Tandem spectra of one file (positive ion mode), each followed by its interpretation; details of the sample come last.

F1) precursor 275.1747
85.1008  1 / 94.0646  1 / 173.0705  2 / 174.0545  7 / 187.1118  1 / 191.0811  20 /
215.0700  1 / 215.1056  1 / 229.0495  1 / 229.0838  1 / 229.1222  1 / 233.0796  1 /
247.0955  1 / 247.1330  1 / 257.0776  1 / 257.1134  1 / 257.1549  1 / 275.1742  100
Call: C16H23N2O2+; most likely C16H22N2O2 as [M+H]+. No structure assigned. Likely class: Pyrrolidines. Observed at 4.6 min.
Annotated peaks: 275.1742 = C16H23N2O2+ (precursor); 229.1222 = C15H17O2+; 215.1056 = C14H15O2+; 191.0811 = C10H11N2O2+; 174.0545 = C10H8NO2+; 173.0705 = C10H9N2O+; 94.0646 = C6H8N+; 85.1008 = C6H13+

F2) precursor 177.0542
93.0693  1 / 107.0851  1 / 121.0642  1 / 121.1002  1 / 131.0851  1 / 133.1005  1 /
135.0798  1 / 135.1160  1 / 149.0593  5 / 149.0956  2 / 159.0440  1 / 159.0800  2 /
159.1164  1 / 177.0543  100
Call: Ion formula probably C10H9O3+. This spectrum alone may not be enough to confirm it. Observed at 4.8 min.

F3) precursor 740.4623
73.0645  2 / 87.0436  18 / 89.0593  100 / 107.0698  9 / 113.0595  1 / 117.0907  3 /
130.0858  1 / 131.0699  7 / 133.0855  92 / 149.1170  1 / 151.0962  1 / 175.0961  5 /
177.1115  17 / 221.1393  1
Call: [M+NH4]+ of C32H66O17, probably HO-PEG16-OH, OCCOCCOCCOCCOCCOCCOCCOCCOCCOCCOCCOCCOCCOCCOCCOCCO. Likely class: Organooxygen compounds. Observed at 4.5 min.
Chance of each structure for C32H66O17 [M+NH4]+: HO-PEG16-OH, OCCOCCOCCOCCOCCOCCOCCOCCOCCOCCOCCOCCOCCOCCOCCOCCO, p=0.84; other, p=0.16
Annotated peaks: 177.1115 = C8H17O4+ (*CCOCCOCCOCCO); 175.0961 = C8H15O4+; 133.0855 = C6H13O3+ (*CCOCCOCCO); 131.0699 = C6H11O3+; 107.0698 = C4H11O3+ (*OCCOCCO); 89.0593 = C4H9O2+ (*CCOCCO); 87.0436 = C4H7O2+

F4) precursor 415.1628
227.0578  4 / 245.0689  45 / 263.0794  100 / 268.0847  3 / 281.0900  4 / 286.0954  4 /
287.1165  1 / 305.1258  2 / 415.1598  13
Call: Reads as metal adduct ion. Observed at 4.6 min.

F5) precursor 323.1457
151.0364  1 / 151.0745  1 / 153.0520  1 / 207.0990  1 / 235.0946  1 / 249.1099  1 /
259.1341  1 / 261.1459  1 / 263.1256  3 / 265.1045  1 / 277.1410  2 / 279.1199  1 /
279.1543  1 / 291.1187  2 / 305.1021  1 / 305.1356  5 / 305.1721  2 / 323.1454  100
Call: Ion formula probably C15H24NaO6+. This scan alone may not settle the call. Observed at 4.9 min.
Annotated peaks: 323.1454 = C15H24NaO6+ (precursor); 305.1356 = C15H22NaO5+; 291.1187 = C14H20NaO5+; 279.1199 = C13H20NaO5+; 265.1045 = C12H18NaO5+; 261.1459 = C14H22NaO3+; 235.0946 = C13H15O4+; 207.0990 = C10H16NaO3+; 153.0520 = C6H10NaO3+; 151.0745 = C9H11O2+; 151.0364 = C6H8NaO3+

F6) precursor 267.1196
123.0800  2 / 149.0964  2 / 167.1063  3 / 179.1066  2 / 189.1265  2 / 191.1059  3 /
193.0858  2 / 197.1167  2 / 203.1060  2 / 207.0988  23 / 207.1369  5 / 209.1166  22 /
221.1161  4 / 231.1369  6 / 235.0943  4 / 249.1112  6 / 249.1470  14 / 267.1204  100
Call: Ion formula probably C12H20NaO5+. May be an in-source fragment. Observed at 4.7 min.
Annotated peaks: 267.1204 = C12H20NaO5+ (precursor); 209.1166 = C12H17O3+; 207.0988 = C10H16NaO3+; 197.1167 = C11H17O3+; 193.0858 = C11H13O3+; 191.1059 = C12H15O2+; 179.1066 = C11H15O2+; 167.1063 = C10H15O2+; 149.0964 = C10H13O+; 123.0800 = C8H11O+

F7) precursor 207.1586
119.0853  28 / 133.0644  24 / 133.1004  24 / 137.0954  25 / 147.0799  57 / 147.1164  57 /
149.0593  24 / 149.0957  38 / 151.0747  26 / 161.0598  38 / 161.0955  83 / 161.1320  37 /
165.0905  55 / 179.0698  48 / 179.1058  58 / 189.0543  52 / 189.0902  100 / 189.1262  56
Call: Composition C10H23O4+; not identified further. This scan alone may not settle the call. Observed at 4.2 min.

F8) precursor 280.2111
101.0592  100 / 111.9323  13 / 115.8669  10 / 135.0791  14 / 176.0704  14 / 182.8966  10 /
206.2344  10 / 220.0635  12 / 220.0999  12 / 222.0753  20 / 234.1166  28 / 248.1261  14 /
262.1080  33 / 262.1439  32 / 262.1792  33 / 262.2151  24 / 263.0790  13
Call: Ion formula probably C13H30NO5+. This spectrum alone may not be enough to confirm it. Observed at 4.6 min.

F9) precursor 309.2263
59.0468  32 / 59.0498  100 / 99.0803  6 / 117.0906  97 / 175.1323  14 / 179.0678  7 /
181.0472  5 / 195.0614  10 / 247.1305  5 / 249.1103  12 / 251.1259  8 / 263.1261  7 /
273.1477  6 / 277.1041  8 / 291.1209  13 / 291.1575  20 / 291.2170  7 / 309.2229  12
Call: Likely PPG (5), CC(O)COC(C)COC(C)COC(C)COC(C)CO or a close isomer (C15H32O6, [M+H]+). Likely class: Organooxygen compounds. This scan alone may not settle the call. Observed at 4.9 min.
Chance of each structure for C15H32O6 [M+H]+: PPG (5), CC(O)COC(C)COC(C)COC(C)COC(C)CO, p=0.39; other, p=0.61
Annotated peaks: 309.2229 = C15H33O6+ (precursor); 175.1323 = C9H19O3+; 117.0906 = C6H13O2+; 99.0803 = C6H11O+; 59.0498 = C3H7O+

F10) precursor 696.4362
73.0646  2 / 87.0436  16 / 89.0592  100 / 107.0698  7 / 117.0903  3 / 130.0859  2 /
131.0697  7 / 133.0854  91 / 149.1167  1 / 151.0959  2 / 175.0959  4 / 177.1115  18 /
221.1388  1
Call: [M+NH4]+ of C30H62O16, probably HO-PEG15-OH, OCCOCCOCCOCCOCCOCCOCCOCCOCCOCCOCCOCCOCCOCCOCCO. Likely class: Organooxygen compounds. Observed at 4.4 min.
Chance of each structure for C30H62O16 [M+NH4]+: HO-PEG15-OH, OCCOCCOCCOCCOCCOCCOCCOCCOCCOCCOCCOCCOCCOCCOCCO, p=0.89; other, p=0.11
Annotated peaks: 177.1115 = C8H17O4+ (*CCOCCOCCOCCO); 133.0854 = C6H13O3+ (*CCOCCOCCO); 131.0697 = C6H11O3+; 107.0698 = C4H11O3+ (*OCCOCCO); 89.0592 = C4H9O2+ (*CCOCCO); 87.0436 = C4H7O2+

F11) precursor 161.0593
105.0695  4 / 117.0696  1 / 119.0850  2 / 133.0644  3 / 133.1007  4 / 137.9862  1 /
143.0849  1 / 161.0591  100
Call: Composition C10H9O2+; not identified further. Observed at 4.8 min.

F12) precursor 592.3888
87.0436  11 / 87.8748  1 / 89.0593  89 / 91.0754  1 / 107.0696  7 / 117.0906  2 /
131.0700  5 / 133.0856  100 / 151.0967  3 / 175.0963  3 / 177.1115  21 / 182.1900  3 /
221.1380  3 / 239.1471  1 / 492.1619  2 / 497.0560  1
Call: C26H58NO13+; most likely C26H54O13 as [M+NH4]+. No structure assigned. Likely class: Organooxygen compounds. Observed at 4.0 min.
Chance of each structure for C26H54O13 [M+NH4]+: CCOCCOCCOCCOCCOCCOCCOCCOCCOCCOCCOCCOCCO, p=0.43; OCCOCCOCCOCCOCCOCCCCOCCOCCOCCOCCOCCOCCO, p=0.05; other, p=0.52
Annotated peaks: 177.1115 = C8H17O4+; 133.0856 = C6H13O3+; 131.0700 = C6H11O3+; 107.0696 = C4H11O3+; 89.0593 = C4H9O2+; 87.0436 = C4H7O2+

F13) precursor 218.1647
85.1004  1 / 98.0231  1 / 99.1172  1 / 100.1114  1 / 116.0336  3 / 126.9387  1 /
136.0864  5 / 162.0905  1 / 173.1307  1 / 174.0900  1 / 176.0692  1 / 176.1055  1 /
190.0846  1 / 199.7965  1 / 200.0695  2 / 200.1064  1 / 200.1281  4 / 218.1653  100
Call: Composition C13H20N3+; not identified further. This scan alone may not settle the call. Observed at 4.5 min.

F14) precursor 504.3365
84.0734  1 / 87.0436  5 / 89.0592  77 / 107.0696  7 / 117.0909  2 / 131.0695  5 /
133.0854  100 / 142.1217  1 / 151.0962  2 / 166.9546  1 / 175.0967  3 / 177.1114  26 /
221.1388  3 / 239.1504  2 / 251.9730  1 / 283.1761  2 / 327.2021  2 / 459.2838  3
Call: [M+NH4]+ of C22H46O11; best candidate, uncertain: CCOCCOCCOCCOCCOCCOCCOCCOCCOCCOCCO. Likely class: Organooxygen compounds. Observed at 3.6 min.
Chance of each structure for C22H46O11 [M+NH4]+: CCOCCOCCOCCOCCOCCOCCOCCOCCOCCOCCO, p=0.64; OCCOCCOCCOCCOCCCCOCCOCCOCCOCCOCCO, p=0.03; other, p=0.33
Annotated peaks: 177.1114 = C8H17O4+; 133.0854 = C6H13O3+; 131.0695 = C6H11O3+; 107.0696 = C4H11O3+; 89.0592 = C4H9O2+; 87.0436 = C4H7O2+

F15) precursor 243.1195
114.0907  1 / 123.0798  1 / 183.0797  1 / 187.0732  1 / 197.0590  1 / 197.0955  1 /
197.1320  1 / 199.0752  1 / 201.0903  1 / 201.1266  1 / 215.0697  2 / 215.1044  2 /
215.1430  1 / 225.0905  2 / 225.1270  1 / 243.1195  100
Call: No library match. Formula: undetermined. Low-mass fragments fit 114.0907 C6H12NO+. Observed at 5.0 min.

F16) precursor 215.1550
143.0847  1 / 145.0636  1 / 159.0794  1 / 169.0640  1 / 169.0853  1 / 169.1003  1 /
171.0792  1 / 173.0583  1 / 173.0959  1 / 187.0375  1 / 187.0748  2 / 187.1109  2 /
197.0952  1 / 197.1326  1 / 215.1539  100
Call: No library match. Formula: undetermined. Low-mass fragments fit 169.1003 C13H13+, 143.0847 C11H11+. Observed at 4.4 min.

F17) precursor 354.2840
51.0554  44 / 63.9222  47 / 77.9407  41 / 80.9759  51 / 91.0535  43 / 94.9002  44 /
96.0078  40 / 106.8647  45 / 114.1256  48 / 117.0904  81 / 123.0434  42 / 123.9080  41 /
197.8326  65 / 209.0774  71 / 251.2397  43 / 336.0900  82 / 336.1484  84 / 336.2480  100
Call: Composition C17H40NO6+; not identified further. This scan alone may not settle the call. Observed at 4.9 min.

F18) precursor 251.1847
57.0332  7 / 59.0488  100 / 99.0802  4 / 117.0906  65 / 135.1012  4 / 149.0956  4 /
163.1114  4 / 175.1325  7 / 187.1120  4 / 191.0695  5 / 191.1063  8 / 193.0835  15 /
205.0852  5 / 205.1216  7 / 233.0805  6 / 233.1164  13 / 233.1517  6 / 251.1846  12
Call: [M+H]+ of C12H26O5; a weak lead is Tetrapropylene glycol, CC(O)COC(C)COC(C)COC(C)CO or something close to it. Likely class: Organooxygen compounds. Observed at 4.1 min.
Chance of each structure for C12H26O5 [M+H]+: Tetrapropylene glycol, CC(O)COC(C)COC(C)COC(C)CO, p=0.26; CC(O)COCC(C)OC(C)COCC(C)O, p=0.11; other, p=0.63
Annotated peaks: 251.1846 = C12H27O5+ (precursor); 175.1325 = C9H19O3+; 117.0906 = C6H13O2+; 99.0802 = C6H11O+; 59.0488 = C3H7O+; 57.0332 = C3H5O+

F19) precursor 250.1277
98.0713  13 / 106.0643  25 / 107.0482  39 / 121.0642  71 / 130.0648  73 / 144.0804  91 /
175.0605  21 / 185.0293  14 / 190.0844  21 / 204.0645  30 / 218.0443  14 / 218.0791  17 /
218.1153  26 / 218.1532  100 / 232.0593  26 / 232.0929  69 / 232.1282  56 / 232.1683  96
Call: Composition C10H20NO6+; not identified further. This scan alone may not settle the call. Observed at 3.6 min.

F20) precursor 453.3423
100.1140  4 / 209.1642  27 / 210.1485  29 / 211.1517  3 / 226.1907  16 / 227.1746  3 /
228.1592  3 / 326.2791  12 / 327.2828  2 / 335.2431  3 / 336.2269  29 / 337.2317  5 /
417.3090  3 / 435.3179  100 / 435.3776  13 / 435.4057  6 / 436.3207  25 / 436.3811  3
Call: Ion formula probably C24H45N4O4+. Observed at 4.1 min.

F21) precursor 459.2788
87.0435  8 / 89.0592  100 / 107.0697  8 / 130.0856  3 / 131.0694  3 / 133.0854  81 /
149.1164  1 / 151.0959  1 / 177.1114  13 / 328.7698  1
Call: [M+H]+ of C20H42O11, probably decaethylene glycol, OCCOCCOCCOCCOCCOCCOCCOCCOCCOCCO. Likely class: Organooxygen compounds. Observed at 3.6 min.
Chance of each structure for C20H42O11 [M+H]+: decaethylene glycol, OCCOCCOCCOCCOCCOCCOCCOCCOCCOCCO, p=0.72; other, p=0.28
Annotated peaks: 177.1114 = C8H17O4+ (*CCOCCOCCOCCO); 133.0854 = C6H13O3+ (*CCOCCOCCO); 107.0697 = C4H11O3+ (*OCCOCCO); 89.0592 = C4H9O2+ (*CCOCCO); 87.0435 = C4H7O2+

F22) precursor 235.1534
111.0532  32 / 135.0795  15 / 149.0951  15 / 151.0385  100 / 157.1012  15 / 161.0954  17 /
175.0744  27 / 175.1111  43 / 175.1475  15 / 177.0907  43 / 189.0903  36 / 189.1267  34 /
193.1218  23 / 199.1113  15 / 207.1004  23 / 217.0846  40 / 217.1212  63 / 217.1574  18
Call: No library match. Formula: undetermined. Observed at 4.6 min.

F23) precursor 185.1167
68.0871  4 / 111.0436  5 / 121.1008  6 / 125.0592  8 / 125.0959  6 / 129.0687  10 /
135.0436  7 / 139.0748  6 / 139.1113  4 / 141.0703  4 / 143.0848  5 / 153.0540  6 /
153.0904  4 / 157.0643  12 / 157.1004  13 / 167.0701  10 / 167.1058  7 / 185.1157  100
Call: C10H17O3+; most likely C10H16O3 as [M+H]+. No structure assigned. Observed at 3.9 min.

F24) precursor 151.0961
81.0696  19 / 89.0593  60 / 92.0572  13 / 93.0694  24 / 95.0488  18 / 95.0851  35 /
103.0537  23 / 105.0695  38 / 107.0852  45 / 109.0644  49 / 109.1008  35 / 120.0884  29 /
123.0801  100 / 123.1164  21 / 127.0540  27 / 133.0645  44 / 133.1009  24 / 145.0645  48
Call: Composition C6H15O4+; not identified further. May be an in-source fragment. Observed at 4.8 min.

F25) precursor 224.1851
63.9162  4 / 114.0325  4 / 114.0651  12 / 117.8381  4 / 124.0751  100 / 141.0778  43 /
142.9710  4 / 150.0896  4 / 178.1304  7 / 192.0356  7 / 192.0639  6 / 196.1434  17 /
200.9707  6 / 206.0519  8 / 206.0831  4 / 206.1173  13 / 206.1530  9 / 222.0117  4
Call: Ion formula probably C10H26NO4+. Another ion of the same compound would help confirm this. Observed at 4.8 min.

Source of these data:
Source given for the study: environmental samples
Mass spectrometer: LTQ Orbitrap Elite
Material: sea spray aerosol on filter
Data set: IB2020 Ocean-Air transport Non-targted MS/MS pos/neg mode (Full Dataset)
